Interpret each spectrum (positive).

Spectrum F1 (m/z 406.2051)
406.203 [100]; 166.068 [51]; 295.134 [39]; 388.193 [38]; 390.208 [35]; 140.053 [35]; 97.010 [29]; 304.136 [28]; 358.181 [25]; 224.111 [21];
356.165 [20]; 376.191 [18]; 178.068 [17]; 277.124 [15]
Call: Best ion formula, uncertain: C22H32NO4S+. (p = 0.57). RT 3.0 min.
Assigned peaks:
97.010 C5H5S+
140.053 C7H10NS+
166.068 C9H12NS+
178.068 C10H12NS+
224.111 C12H18NOS+
304.136 C17H22NO2S+
356.165 C21H26NO2S+
358.181 C21H28NO2S+
388.193 C22H30NO3S+
406.203 precursor

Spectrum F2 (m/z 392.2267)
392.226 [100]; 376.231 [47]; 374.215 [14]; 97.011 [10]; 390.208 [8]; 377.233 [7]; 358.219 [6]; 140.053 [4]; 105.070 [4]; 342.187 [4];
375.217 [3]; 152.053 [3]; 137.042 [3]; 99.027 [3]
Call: Best ion formula, uncertain: C22H34NO3S+. RT 3.0 min.

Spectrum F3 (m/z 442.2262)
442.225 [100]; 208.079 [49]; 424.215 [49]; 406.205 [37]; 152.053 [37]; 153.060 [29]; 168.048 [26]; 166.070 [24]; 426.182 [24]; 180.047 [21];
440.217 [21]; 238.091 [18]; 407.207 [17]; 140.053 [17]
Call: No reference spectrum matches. Ranked ion formulas (unconfirmed): C22H36NO6S+, score 0.53. Under C22H36NO6S+: peaks explained: 424.215 C22H34NO5S+, 406.205 C22H32NO4S+, 208.079 C11H14NOS+, 180.047 C9H10NOS+, 168.048 C8H10NOS+, 166.070 C9H12NS+, 152.053 C8H10NS+, 140.053 C7H10NS+. Precursor loses H2O to 424.215, 2 H2O to 406.205. RT 3.0 min.

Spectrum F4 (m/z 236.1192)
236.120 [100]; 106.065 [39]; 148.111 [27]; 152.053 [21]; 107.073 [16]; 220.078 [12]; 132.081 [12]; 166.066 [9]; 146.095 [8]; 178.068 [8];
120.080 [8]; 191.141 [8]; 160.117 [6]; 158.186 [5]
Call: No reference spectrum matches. No confident formula. By mass alone: 132.081 C9H10N+, 120.080 C8H10N+, 106.065 C7H8N+. Possible markers: 120.080 (phenylalanine immonium). RT 3.0 min.

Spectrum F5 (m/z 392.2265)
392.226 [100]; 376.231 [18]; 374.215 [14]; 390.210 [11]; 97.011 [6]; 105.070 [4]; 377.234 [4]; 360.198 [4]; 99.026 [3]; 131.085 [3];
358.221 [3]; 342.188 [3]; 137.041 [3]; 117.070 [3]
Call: Best ion formula, uncertain: C22H34NO3S+. (p = 0.56). RT 3.0 min.
Assigned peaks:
97.011 C5H5S+
99.026 C5H7S+
105.070 C8H9+
117.070 C9H9+
131.085 C10H11+
137.041 C8H9S+
342.188 C21H28NOS+
360.198 C21H30NO2S+
374.215 C22H32NO2S+
392.226 precursor

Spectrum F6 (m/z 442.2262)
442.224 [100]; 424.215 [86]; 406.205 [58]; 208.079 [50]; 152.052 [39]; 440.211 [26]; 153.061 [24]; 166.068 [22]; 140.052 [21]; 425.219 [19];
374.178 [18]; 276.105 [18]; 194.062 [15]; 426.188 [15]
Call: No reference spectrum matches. Ranked ion formulas (unconfirmed): C22H36NO6S+, score 0.85. Under C22H36NO6S+: peaks explained: 424.215 C22H34NO5S+, 406.205 C22H32NO4S+, 374.178 C21H28NO3S+, 208.079 C11H14NOS+, 194.062 C10H12NOS+, 166.068 C9H12NS+, 152.052 C8H10NS+, 140.052 C7H10NS+. Precursor loses H2O to 424.215, 2 H2O to 406.205. RT 3.0 min.

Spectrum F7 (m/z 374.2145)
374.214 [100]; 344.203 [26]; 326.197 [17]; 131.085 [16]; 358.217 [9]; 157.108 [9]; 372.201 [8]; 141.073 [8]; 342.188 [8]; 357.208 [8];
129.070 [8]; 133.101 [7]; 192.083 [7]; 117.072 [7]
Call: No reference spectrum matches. No confident formula. Precursor loses CH2O to 344.203, CH4O to 342.188. By mass alone: 157.108 C6H13N4O+, 133.101 C10H13+, 131.085 C10H11+, 129.070 C10H9+. RT 3.1 min.

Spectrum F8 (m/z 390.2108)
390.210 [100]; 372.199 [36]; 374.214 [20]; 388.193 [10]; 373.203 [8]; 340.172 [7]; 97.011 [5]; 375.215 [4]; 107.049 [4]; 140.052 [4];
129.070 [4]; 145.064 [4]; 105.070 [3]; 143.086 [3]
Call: Best ion formula, uncertain: C22H32NO3S+. (p = 0.63). RT 3.1 min.
Assigned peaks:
97.011 C5H5S+
105.070 C8H9+
107.049 C7H7O+
129.070 C10H9+
140.052 C7H10NS+
143.086 C11H11+
145.064 C10H9O+
340.172 C21H26NOS+
372.199 C22H30NO2S+
390.210 precursor

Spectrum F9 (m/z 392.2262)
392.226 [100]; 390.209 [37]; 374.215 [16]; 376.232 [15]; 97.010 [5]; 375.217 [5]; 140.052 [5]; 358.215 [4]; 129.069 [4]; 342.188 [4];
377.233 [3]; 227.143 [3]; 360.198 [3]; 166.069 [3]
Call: Best ion formula, uncertain: C22H34NO3S+. RT 3.0 min.

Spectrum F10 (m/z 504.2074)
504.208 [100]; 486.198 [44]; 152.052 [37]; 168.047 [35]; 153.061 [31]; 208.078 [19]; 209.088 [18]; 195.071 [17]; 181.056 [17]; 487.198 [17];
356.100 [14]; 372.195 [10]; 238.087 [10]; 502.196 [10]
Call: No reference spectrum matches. No confident formula. Precursor loses H2O to 486.198. RT 3.1 min.

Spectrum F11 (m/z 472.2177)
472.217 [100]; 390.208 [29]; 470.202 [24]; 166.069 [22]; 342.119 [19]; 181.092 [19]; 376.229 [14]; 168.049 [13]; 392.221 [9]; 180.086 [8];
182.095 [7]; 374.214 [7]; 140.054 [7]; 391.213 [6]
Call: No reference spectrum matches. No confident formula. RT 3.0 min.

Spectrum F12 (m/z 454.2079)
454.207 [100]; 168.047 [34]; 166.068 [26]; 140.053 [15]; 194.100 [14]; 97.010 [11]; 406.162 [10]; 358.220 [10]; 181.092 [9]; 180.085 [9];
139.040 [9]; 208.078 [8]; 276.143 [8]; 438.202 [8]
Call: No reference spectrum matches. No confident formula. RT 3.0 min.

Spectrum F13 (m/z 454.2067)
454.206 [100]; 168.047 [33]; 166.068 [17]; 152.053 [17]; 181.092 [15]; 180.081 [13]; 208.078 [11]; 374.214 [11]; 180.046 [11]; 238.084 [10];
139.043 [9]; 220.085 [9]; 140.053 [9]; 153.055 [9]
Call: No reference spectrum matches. No confident formula. By mass alone: 153.055 C8H9O3+. RT 3.1 min.

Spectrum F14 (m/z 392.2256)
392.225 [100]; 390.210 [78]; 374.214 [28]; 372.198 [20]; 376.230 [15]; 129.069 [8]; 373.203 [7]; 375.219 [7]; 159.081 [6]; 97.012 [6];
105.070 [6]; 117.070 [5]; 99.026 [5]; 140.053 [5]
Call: Best ion formula, uncertain: C22H34NO3S+. RT 3.1 min.

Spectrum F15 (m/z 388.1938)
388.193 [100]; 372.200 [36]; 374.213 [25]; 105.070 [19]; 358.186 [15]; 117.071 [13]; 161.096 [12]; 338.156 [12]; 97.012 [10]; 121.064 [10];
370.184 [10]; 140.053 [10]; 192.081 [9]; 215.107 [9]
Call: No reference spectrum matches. No confident formula. Precursor loses H2O to 370.184. By mass alone: 105.070 C8H9+. RT 3.0 min.

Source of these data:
Source: Cyanobacteria
MS platform: maXis
Dataset: Cyanobacteria Plate 32 33 34
